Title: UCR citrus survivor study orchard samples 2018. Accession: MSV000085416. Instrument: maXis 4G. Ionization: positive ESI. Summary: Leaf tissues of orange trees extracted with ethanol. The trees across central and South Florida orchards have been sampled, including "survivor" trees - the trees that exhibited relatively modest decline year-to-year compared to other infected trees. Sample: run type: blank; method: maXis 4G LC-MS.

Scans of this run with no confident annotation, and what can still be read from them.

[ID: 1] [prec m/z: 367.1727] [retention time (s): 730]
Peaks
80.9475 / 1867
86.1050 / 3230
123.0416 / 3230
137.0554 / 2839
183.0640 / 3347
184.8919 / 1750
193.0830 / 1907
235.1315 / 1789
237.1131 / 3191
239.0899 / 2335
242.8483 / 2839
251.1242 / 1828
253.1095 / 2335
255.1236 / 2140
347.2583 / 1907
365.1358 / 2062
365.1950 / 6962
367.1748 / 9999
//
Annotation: Ion formula probably C17H28NaO7+. This spectrum alone may not be enough to confirm it.

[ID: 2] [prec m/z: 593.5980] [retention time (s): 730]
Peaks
195.0632 / 482
269.1444 / 729
282.2823 / 550
297.0818 / 685
299.0617 / 595
309.3260 / 1560 (C20H41N2+)
310.3116 / 9999 (C20H40NO+)
311.1112 / 482
311.3167 / 1616
323.1428 / 617
327.3373 / 2098 (C20H43N2O+)
349.1470 / 729
365.2590 / 606
389.0186 / 482
418.9945 / 629
419.2150 / 550
591.4971 / 595
593.5963 / 5478 (C38H77N2O2+ precursor)
//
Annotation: [M+H]+ of C38H76N2O2; a weak lead is CCCCCCCCCCCCCCCCCC(=O)NCCNC(=O)CCCCCCCCCCCCCCCCC or something close to it. Class: Fatty Acyls. (p = 0.62).
Candidates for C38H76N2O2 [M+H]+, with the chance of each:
CCCCCCCCCCCCCCCCCC(=O)NCCNC(=O)CCCCCCCCCCCCCCCCC (62%)
CC(C)CCCCCCCCCCCCCCC(=O)NCCNC(=O)CCCCCCCCCCCCCCC(C)C (9%)
not listed (29%)

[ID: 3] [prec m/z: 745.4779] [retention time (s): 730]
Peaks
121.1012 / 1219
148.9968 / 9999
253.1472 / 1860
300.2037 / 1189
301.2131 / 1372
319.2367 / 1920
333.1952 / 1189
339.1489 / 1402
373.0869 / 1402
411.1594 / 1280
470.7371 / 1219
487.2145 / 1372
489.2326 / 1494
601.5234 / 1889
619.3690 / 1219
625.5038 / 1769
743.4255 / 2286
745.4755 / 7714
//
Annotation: Ion formula probably C41H71NaO8P+. This scan alone may not settle the call.

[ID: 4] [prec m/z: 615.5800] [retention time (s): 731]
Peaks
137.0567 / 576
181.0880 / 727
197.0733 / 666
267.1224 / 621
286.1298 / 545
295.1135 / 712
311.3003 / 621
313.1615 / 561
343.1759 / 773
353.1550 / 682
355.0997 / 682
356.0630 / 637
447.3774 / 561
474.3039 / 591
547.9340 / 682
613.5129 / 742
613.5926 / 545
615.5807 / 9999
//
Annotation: Ion formula probably C38H76N2NaO2+. This ion alone may not settle the call.

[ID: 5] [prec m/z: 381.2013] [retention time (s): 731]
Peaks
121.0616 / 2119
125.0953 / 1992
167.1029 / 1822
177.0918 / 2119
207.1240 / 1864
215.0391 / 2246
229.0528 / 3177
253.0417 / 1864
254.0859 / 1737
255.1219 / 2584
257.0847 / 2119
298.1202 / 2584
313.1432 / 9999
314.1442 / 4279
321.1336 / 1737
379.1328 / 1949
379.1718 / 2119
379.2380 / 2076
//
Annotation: Ion formula probably C22H30NaO4+. This scan alone may not settle the call.

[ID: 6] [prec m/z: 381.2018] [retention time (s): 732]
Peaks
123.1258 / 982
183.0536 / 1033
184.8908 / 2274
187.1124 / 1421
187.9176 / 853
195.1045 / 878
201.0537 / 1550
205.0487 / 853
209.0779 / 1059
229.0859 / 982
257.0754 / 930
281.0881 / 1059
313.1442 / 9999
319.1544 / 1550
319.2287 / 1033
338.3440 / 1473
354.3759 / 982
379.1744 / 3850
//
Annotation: Ion formula probably C22H30NaO4+. This scan alone may not settle the call.

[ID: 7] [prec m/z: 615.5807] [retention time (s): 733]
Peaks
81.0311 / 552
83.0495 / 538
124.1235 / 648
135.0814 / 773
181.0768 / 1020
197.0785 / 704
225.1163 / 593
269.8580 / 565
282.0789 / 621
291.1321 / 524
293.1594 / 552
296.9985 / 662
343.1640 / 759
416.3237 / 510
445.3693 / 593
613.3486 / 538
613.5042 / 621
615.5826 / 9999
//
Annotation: The ion is C38H76N2NaO2+. This ion alone may not settle the call.

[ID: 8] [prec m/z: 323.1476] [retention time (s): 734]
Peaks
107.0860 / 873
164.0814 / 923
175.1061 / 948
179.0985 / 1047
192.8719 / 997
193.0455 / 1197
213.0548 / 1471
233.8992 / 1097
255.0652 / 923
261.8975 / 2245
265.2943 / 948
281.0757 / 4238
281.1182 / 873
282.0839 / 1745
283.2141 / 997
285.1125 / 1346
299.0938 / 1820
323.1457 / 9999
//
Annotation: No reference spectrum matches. Formula: undetermined. By mass alone: 107.0860 C8H11+.

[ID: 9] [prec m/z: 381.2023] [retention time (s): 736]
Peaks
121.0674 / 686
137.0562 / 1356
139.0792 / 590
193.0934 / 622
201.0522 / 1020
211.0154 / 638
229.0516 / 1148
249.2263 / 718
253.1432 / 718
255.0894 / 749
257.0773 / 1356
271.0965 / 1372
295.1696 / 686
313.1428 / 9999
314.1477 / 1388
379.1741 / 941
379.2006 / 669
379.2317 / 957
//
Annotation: Ion formula probably C22H30NaO4+. This scan alone may not settle the call.

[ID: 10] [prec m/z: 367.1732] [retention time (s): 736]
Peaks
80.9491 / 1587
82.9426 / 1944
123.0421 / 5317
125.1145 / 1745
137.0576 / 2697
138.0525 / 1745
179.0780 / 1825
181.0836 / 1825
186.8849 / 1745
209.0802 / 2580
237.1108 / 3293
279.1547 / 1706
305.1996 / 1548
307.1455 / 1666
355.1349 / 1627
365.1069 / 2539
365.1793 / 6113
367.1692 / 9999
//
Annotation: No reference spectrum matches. Formula: undetermined.

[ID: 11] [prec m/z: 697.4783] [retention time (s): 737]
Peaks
83.0845 / 1421 (C6H11+)
119.0877 / 897
121.0985 / 1813
123.0488 / 1308
203.9849 / 748
239.2422 / 953
313.2758 / 878
314.2756 / 822
341.7260 / 767
435.1808 / 916
455.2202 / 897
571.4680 / 1383 (C35H64NaO4+)
572.4729 / 1626
573.4839 / 4150 (C35H66NaO4+)
574.4958 / 1664
575.5031 / 9999 (C35H68NaO4+)
576.5103 / 3327
697.4767 / 1383 (C37H71NaO8P+ precursor)
//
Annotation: C37H71NaO8P+; most likely C37H71O8P as [M+Na]+. No structure assigned. Class: Glycerophospholipids. (p = 0.74)

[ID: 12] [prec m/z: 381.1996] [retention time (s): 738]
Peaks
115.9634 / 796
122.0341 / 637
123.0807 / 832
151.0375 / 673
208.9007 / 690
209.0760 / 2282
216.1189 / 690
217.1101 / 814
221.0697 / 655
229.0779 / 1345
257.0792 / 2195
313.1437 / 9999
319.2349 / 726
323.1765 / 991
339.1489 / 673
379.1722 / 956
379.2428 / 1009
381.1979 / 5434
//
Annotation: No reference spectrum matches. Formula: undetermined. By mass alone: 123.0807 C8H11O+, 122.0341 C5H4N3O+.

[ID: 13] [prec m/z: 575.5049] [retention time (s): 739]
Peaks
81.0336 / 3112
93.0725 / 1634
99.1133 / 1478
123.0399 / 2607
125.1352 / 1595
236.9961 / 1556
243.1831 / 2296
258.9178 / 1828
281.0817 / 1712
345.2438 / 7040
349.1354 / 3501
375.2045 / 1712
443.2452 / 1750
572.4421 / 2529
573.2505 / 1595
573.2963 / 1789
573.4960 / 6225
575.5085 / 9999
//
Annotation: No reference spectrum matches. Formula: undetermined. By mass alone: 81.0336 C5H5O+.

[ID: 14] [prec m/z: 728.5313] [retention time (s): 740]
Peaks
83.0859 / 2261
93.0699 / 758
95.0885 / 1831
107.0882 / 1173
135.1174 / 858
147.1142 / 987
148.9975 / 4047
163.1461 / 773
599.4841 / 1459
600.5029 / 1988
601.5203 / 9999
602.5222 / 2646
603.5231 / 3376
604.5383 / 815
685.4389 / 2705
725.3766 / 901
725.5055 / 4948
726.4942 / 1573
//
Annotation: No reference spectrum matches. Formula: undetermined. By mass alone: 135.1174 C10H15+, 93.0699 C7H9+, 83.0859 C6H11+.

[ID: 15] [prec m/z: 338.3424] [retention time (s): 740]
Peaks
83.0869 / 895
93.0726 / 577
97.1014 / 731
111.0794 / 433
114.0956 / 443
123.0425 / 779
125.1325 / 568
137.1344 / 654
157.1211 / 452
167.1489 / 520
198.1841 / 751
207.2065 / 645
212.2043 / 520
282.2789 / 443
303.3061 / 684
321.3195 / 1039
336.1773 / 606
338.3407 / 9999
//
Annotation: Ion formula probably C22H44NO+.

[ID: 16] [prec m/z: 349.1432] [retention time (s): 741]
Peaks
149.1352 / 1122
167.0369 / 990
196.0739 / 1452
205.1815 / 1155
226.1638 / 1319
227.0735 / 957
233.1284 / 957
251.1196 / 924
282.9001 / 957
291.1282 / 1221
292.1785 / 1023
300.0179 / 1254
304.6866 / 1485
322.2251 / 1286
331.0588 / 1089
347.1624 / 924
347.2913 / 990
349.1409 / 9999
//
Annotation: Ion formula probably C20H22NaO4+. This ion alone may not settle the call.

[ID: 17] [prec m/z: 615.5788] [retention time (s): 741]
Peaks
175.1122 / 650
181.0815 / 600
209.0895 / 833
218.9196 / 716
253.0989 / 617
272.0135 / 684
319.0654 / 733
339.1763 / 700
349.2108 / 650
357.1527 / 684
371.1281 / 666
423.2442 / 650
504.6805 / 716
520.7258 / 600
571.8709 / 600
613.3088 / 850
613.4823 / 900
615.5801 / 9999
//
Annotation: The ion is C38H76N2NaO2+. This ion alone may not settle the call.

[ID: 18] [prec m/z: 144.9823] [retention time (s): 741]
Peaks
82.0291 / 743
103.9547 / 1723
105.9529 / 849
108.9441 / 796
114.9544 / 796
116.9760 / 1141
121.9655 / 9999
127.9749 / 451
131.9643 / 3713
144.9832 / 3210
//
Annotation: Reads as inorganic or metal-containing ion. (p = 0.80)

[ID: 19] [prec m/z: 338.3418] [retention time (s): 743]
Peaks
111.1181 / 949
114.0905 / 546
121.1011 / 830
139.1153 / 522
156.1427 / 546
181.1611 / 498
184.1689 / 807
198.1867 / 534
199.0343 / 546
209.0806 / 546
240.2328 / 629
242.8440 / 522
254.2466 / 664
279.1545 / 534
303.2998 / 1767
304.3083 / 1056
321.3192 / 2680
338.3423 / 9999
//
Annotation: Ion formula probably C22H44NO+.

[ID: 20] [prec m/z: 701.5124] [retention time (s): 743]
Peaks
91.0496 / 448
109.1027 / 619
123.1159 / 547 (C9H15+)
148.9953 / 520
183.0436 / 942 (C12H7O2+)
239.2505 / 556
311.2592 / 457 (C19H35O3+)
340.2865 / 484
422.2713 / 448
447.2929 / 448
573.4825 / 1902
574.4890 / 1462
575.5056 / 9999 (C37H67O4+)
576.5087 / 4592
577.5170 / 3086 (C37H69O4+)
578.5146 / 879
698.4824 / 493
699.5018 / 1605
//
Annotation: C39H74O8P+; most likely C39H73O8P as [M+H]+. No structure assigned. (p = 0.89).
Candidates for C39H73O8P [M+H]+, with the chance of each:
1-palmitoyl-2-linoleoyl-glycero-3-phosphoethanol, CCCCCC=CCC=CCCCCCCCC(=O)OC(COC(=O)CCCCCCCCCCCCCCC)COP(=O)(O)OCC (19%)
CCCCCCC=CCC=CCCCCCCCC(=O)OC(COC(=O)CCCCCCCCCCCCCC)COP(=O)(O)OCC (12%)
CCCCCC=CCC=CCCCCCCCCCCCC(=O)OC(COC(=O)CCCCCCCCCCC)COP(=O)(O)OCC (5%)
CCCCCC=CCC=CCCCCCCCCCC(=O)OC(COC(=O)CCCCCCCCCCCCC)COP(=O)(O)OCC (5%)
CCCCCCCC=CCCCCCCCC(=O)OCC(COP(=O)(O)OCC)OC(=O)CCCCCCCC=CCCCCCCC (4%)
not listed (55%)

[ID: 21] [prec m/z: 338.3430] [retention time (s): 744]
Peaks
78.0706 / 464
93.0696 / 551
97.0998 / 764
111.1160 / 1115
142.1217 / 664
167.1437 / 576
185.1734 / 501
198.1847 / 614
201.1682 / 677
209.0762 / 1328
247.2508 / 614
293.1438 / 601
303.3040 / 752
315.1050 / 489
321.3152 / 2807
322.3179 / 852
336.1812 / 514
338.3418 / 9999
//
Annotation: Ion formula probably C22H44NO+. This scan alone may not settle the call.

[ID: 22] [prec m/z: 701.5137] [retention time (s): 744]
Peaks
82.9482 / 447
83.0847 / 1203 (C6H11+)
95.0856 / 868 (C7H11+)
109.1020 / 774 (C8H13+)
183.0410 / 997 (C5H12O5P+)
223.0644 / 516
421.2695 / 757 (C21H42O6P+)
429.1076 / 645
572.4709 / 688
573.4861 / 2124 (C37H65O4+)
574.4848 / 447
575.5046 / 9999 (C37H67O4+)
576.5120 / 5522 (C37H68O4+•)
577.5210 / 2416 (C37H69O4+)
578.5225 / 1006
699.3021 / 464
699.3641 / 447
699.5013 / 1556
//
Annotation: Likely 1-palmitoyl-2-linoleoyl-glycero-3-phosphoethanol, CCCCCC=CCC=CCCCCCCCC(=O)OC(COC(=O)CCCCCCCCCCCCCCC)COP(=O)(O)OCC or a close isomer (C39H73O8P, [M+H]+). (p = 0.74).
Candidates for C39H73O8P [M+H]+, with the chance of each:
1-palmitoyl-2-linoleoyl-glycero-3-phosphoethanol, CCCCCC=CCC=CCCCCCCCC(=O)OC(COC(=O)CCCCCCCCCCCCCCC)COP(=O)(O)OCC (21%)
CCCCCC=CCC=CCCCCCCCCCC(=O)OC(COC(=O)CCCCCCCCCCCCC)COP(=O)(O)OCC (9%)
CCCCCCC=CCC=CCCCCCCCCCC(=O)OC(COC(=O)CCCCCCCCCCCC)COP(=O)(O)OCC (4%)
CCCCCC=CCC=CCCCCCCCCCCCC(=O)OC(COC(=O)CCCCCCCCCCC)COP(=O)(O)OCC (3%)
CCCCCCCC=CCCCCCCCC(=O)OCC(COP(=O)(O)OCC)OC(=O)CCCCCCCC=CCCCCCCC (3%)
not listed (60%)

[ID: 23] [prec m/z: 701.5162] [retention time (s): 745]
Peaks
80.9484 / 432
95.0858 / 578 (C7H11+)
109.1017 / 438 (C8H13+)
137.1332 / 724 (C10H17+)
148.9998 / 583 (C4H6O4P+)
183.0454 / 561
263.2364 / 438 (C18H31O+)
337.2678 / 404
572.4691 / 746
573.4869 / 2827 (C37H65O4+)
574.4940 / 1212 (C37H66O4+•)
575.5051 / 9999 (C37H67O4+)
576.5087 / 3042
577.5164 / 1970 (C37H69O4+)
578.5304 / 937
698.4883 / 511
699.3688 / 482
699.4879 / 1385
//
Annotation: [M+H]+ of C39H73O8P; a weak lead is 1-palmitoyl-2-linoleoyl-glycero-3-phosphoethanol, CCCCCC=CCC=CCCCCCCCC(=O)OC(COC(=O)CCCCCCCCCCCCCCC)COP(=O)(O)OCC or something close to it. (p = 0.51).
Candidates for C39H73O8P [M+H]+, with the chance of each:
1-palmitoyl-2-linoleoyl-glycero-3-phosphoethanol, CCCCCC=CCC=CCCCCCCCC(=O)OC(COC(=O)CCCCCCCCCCCCCCC)COP(=O)(O)OCC (51%)
CCCCCC=CCC=CCCCCCCCC(=O)OCC(COP(=O)(O)OCC)OC(=O)CCCCCCCCCCCCCCC (13%)
CCCCCC=CCC=CCCCCCCCC(=O)OC(COC(=O)C(C)CCCCCCCCCCCCC)COP(=O)(O)OCC (3%)
not listed (33%)

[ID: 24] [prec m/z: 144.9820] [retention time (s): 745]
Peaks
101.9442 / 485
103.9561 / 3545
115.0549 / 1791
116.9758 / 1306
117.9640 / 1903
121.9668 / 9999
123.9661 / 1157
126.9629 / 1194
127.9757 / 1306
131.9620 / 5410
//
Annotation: Likely iron adduct ion: FeC3H7NO2+. (p = 0.95)

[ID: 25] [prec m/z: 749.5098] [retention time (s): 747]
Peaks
122.1055 / 1227
137.0963 / 1466 (C9H13O+)
148.9970 / 9677 (C2H7NaO4P+)
149.0599 / 1573 (C9H9O2+)
167.0070 / 1813 (C2H9NaO5P+)
170.9818 / 1280 (C4H5NaO4P+)
185.0563 / 1413
345.2038 / 1760
470.2429 / 1227 (C24H39O7P+•)
603.5379 / 2080
621.4736 / 1227
623.5080 / 1493
625.5175 / 3413 (C39H70NaO4+)
745.4683 / 2932
746.4839 / 2746
747.3738 / 1787
747.4745 / 3012
749.5124 / 9999 (C41H75NaO8P+ precursor)
//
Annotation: Ion formula probably C41H75NaO8P+. (p = 0.57).
Candidates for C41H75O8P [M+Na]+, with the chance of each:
CCCCCC=CCC=CCC=CCCCCCCC(=O)OC(COC(=O)CCCCCCCCCCCCCCC)COP(=O)(O)OCC (13%)
CCCCCC=CCC=CCCCCCCCC(=O)OC(COC(=O)CCCCCCCC=CCCCCCCCC)COP(=O)(O)OCC (10%)
CCCCCCC=CCC=CCCCCCCCCCC(=O)OC(COC(=O)CCCCCCCC=CCCCCCC)COP(=O)(O)OC (4%)
not listed (73%)
